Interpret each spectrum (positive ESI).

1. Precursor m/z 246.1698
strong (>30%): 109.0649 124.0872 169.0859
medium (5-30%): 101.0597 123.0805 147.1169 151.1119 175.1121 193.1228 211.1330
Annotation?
Likely formula C12H20O4 ([M+NH4]+, ion C12H24NO4+). (p = 0.78). RT = 165 s.
Peaks:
211.1330 C12H19O3+ loss of H2O + NH3
193.1228 C12H17O2+ loss of 2 H2O + NH3
175.1121 C12H15O+ loss of H9NO3
169.0859 C9H13O3+ loss of C3H11NO
151.1119 C10H15O+ loss of C2H9NO3
147.1169 C11H15+ loss of CH9NO4
123.0805 C8H11O+
109.0649 C7H9O+
101.0597 C5H9O2+

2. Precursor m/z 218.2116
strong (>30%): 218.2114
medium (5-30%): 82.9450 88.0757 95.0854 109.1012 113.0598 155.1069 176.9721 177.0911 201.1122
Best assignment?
Ion formula probably C12H28NO2+. RT = 169 s

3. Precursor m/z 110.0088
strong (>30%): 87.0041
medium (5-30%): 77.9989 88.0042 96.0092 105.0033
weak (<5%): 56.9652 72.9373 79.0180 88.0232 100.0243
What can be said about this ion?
Reads as magnesium adduct ion (MgC3H4NO2+). (p = 0.94). RT = 165 s

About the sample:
Sample metadata: blank or medium control
